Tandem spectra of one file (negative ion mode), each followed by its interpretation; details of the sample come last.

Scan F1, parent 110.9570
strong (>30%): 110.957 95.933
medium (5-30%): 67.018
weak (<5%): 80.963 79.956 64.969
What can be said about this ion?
[M-H]- of CH4O2S2; best candidate, uncertain: (sulfanylsulfonyl)methane, CS(=O)(=O)S. (p = 0.52) The spectrum may be mixed. Observed at 79 s. CE 40.
Peaks:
- 64.969: HO2S- (loss of CH2S)
- 110.957: CH3O2S2- precursor
Candidates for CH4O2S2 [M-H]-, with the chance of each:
- 0.52 (sulfanylsulfonyl)methane, CS(=O)(=O)S
- 0.14 sulfinosulfanylmethane, CSS(=O)O
- 0.34 other

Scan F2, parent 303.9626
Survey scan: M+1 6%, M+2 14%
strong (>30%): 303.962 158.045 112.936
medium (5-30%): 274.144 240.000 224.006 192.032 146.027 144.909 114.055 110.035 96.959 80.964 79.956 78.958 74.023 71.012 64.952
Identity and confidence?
Losses from the precursor: SO3 to 224.006. Fragments with one fitting formula: 74.023 C2H4NO2-, 71.012 C3H3O2-. Observed at 80 s. CE 40.

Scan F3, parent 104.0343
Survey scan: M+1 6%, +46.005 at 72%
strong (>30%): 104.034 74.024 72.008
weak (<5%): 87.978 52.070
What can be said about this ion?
Likely formula C3H7NO3 ([M-H]-, ion C3H6NO3-). A better scan would help confirm this. (p = 0.84). Observed at 79 s. CE 40.
Peaks:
- 72.008: C2H2NO2- (loss of CH4O)
- 74.024: C2H4NO2- (loss of CH2O)
- 104.034: C3H6NO3- precursor
Candidates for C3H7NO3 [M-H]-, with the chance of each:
- 0.27 SERINE, NC(CO)C(=O)O
- 0.11 2,3-dihydroxypropanamide, NC(=O)C(O)CO
- 0.62 other

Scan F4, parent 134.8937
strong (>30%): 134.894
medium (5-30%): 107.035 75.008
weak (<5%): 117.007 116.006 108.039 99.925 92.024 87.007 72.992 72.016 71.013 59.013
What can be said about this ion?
Unknown. Observed at 78 s. CE 40.

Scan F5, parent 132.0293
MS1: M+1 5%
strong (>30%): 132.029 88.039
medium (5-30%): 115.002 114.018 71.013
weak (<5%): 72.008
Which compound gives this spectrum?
[M-H]- of C4H7NO4; best candidate, uncertain: Aspartic acid, NC(CC(=O)O)C(=O)O. Class: Carboxylic acids and derivatives. (p = 0.55). Observed at 78 s. CE 40.
Peaks:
- 71.013: C3H3O2- (loss of CH3NO2)
- 88.039: C3H6NO2- (loss of CO2)
- 114.018: C4H4NO3- (loss of H2O)
- 115.002: C4H3O4- (loss of NH3)
- 132.029: C4H6NO4- precursor
Candidates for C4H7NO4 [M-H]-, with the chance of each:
- 0.55 Aspartic acid, NC(CC(=O)O)C(=O)O
- 0.45 other

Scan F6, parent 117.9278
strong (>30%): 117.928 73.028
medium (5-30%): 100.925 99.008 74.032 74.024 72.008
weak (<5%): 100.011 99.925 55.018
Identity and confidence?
No annotation. The spectrum may be mixed. Observed at 79 s. CE 40.

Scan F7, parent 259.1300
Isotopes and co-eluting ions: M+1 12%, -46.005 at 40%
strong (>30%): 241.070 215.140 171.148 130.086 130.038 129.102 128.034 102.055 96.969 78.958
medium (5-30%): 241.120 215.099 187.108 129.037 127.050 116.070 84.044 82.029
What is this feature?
Losses from the precursor: CO2 to 215.140, C5H7NO3 to 130.086. Fragments with one fitting formula: 128.034 C5H6NO3-, 116.070 C5H10NO2-, 102.055 C4H8NO2-. Observed at 79 s. CE 40.

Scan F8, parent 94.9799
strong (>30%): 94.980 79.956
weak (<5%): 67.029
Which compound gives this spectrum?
[M-H]- of CH4O3S; a weak lead is Methanesulfonic acid, CS(=O)(=O)O or something close to it. (p = 0.51). Observed at 79 s. CE 40.
Candidates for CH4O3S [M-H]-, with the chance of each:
- 0.48 Methanesulfonic acid, CS(=O)(=O)O
- 0.52 other

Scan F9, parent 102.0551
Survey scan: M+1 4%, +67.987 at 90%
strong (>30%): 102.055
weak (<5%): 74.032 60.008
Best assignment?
Likely formula C4H9NO2 ([M-H]-, ion C4H8NO2-). A better scan would help confirm this. (p = 0.73). Observed at 77 s. CE 40.
Peaks:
- 60.008: CH2NO2- (loss of C3H6)
- 102.055: C4H8NO2- precursor
Candidates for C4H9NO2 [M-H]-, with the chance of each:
- 0.27 N-(2-Hydroxyethyl)acetamide, CC(=O)NCCO
- 0.73 other

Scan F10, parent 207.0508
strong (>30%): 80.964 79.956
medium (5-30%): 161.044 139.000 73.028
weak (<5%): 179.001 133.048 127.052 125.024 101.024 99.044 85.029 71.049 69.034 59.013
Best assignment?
Ion formula C7H11O7-; adduct and structure open. Much of the strong signal is not assigned to this ion. The spectrum may be mixed. Observed at 80 s. CE 40.

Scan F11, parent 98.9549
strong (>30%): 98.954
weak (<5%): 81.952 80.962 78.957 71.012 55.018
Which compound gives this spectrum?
No confident match or formula. The spectrum may be mixed. Observed at 77 s. CE 40.

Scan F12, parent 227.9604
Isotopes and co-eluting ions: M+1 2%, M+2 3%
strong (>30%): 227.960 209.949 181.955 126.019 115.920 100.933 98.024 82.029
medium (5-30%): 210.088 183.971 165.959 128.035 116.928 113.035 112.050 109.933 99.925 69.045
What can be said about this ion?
Likely inorganic or metal-containing ion. (p = 0.80). Observed at 78 s. CE 40.

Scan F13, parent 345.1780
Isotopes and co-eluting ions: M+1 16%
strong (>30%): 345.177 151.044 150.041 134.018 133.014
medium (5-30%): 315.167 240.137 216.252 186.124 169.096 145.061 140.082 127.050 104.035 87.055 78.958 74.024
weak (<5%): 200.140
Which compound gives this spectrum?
Ion formula probably C14H25N4O6-. The call may need more than this one scan. Observed at 78 s. CE 40.

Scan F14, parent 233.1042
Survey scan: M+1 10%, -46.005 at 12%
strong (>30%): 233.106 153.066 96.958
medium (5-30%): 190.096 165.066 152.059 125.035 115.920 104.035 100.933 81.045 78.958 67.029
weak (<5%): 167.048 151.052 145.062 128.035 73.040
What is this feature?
Fragments with one fitting formula: 81.045 C4H5N2-, 67.029 C3H3N2-. Observed at 77 s. CE 40.

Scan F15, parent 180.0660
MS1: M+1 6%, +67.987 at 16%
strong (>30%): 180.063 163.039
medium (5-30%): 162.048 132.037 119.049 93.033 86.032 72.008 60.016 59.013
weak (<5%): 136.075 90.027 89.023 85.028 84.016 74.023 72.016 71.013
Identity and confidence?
Losses from the precursor: NH3 to 163.039. Fragments with one fitting formula: 74.023 C2H4NO2-, 72.008 C2H2NO2-, 71.013 C3H3O2-, 59.013 C2H3O2-. Observed at 77 s. CE 40.

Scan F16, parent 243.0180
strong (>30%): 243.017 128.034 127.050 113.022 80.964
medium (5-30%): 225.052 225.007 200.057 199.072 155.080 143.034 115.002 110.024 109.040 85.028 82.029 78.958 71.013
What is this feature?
Likely formula C6H12O8S ([M-H]-, ion C6H11O8S-). The spectrum may be mixed. Observed at 77 s. CE 40.

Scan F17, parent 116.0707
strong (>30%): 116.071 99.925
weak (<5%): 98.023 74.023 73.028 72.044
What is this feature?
Likely formula C5H11NO2 ([M-H]-, ion C5H10NO2-). The spectrum may be mixed. Observed at 78 s. CE 40.

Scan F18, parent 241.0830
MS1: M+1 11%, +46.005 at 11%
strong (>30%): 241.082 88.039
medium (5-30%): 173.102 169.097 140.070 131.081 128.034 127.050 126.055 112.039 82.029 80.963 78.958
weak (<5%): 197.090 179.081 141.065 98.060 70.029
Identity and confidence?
Ion formula probably C10H13N2O5-. (p = 0.73). Observed at 77 s. CE 40.
Peaks:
- 70.029: C3H4NO-
- 82.029: C4H4NO-
- 88.039: C3H6NO2-
- 98.060: C5H8NO-
- 112.039: C5H6NO2-
- 126.055: C6H8NO2-
- 127.050: C5H7N2O2-
- 128.034: C5H6NO3-
- 140.070: C7H10NO2-
- 141.065: C6H9N2O2-
- 169.097: C8H13N2O2- (loss of C2O3)
- 179.081: C9H11N2O2- (loss of CH2O3)
- 197.090: C9H13N2O3- (loss of CO2)
- 241.082: C10H13N2O5- precursor

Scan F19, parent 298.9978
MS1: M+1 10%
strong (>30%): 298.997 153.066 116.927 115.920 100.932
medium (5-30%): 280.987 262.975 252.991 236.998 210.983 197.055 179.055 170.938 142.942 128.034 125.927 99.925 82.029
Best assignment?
Losses from the precursor: H2O to 280.987, 2 H2O to 262.975, CH2O2 to 252.991. Observed at 78 s. CE 40.

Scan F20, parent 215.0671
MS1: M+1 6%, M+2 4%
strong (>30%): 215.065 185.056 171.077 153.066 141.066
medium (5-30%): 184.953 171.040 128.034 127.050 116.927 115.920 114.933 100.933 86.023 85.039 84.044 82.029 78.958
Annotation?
[M-H]- of C8H12N2O5; a weak lead is O=C1CCC(C(=O)NC(CO)C(=O)O)N1 or something close to it. (p = 0.70). Observed at 77 s. CE 40.
Peaks:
- 82.029: C4H4NO-
- 84.044: C4H6NO-
- 85.039: C3H5N2O-
- 86.023: C3H4NO2-
- 127.050: C5H7N2O2- (loss of C3H4O3)
- 128.034: C5H6NO3- (loss of C3H5NO2)
- 141.066: C6H9N2O2- (loss of C2H2O3)
- 153.066: C7H9N2O2- (loss of CH2O3)
- 171.040: C6H7N2O4- (loss of C2H4O)
- 171.077: C7H11N2O3- (loss of CO2)
- 185.056: C7H9N2O4- (loss of CH2O)
- 215.065: C8H11N2O5- precursor
Candidates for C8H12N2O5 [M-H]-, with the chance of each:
- 0.70 O=C1CCC(C(=O)NC(CO)C(=O)O)N1
- 0.30 other

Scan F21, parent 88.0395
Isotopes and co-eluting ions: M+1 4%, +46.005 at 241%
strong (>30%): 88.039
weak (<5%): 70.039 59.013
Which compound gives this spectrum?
Ion formula probably C3H6NO2-. May be an in-source fragment. Observed at 78 s. CE 40.

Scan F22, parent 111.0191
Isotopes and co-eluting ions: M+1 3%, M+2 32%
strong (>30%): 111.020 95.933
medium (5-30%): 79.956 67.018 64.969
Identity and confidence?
Likely inorganic or metal-containing ion. (p = 0.80). Observed at 79 s. CE 40.

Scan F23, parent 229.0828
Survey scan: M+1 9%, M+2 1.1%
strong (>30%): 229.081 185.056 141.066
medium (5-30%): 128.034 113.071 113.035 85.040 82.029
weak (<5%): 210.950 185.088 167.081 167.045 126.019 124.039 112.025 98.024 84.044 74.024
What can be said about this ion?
Likely CC(O)C(NC(=O)C1CCC(=O)N1)C(=O)O or a close isomer (C9H14N2O5, [M-H]-). (p = 0.72). Observed at 78 s. CE 40.
Peaks:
- 82.029: C4H4NO-
- 84.044: C4H6NO-
- 85.040: C3H5N2O-
- 113.035: C4H5N2O2-
- 113.071: C5H9N2O-
- 128.034: C5H6NO3-
- 141.066: C6H9N2O2- (loss of C3H4O3)
- 167.045: C7H7N2O3- (loss of C2H6O2)
- 185.056: C7H9N2O4- (loss of C2H4O)
- 229.081: C9H13N2O5- precursor
Candidates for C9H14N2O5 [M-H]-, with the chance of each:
- 0.72 CC(O)C(NC(=O)C1CCC(=O)N1)C(=O)O
- 0.28 other

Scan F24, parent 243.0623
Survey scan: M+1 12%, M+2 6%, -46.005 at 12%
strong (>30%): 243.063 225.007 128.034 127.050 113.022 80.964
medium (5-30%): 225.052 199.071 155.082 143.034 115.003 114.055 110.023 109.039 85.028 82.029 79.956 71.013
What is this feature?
Losses from the precursor: CO2 to 199.071. Fragments with one fitting formula: 128.034 C5H6NO3-, 115.003 C4H3O4-, 114.055 C5H8NO2-, 110.023 C5H4NO2-, 109.039 C5H5N2O-, 82.029 C4H4NO-, 71.013 C3H3O2-. Observed at 79 s. CE 40.

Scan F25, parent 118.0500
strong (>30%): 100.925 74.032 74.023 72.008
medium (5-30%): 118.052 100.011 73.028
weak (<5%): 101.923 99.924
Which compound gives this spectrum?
Likely formula C4H9NO3 ([M-H]-, ion C4H8NO3-). The spectrum may be mixed. Observed at 78 s. CE 40.
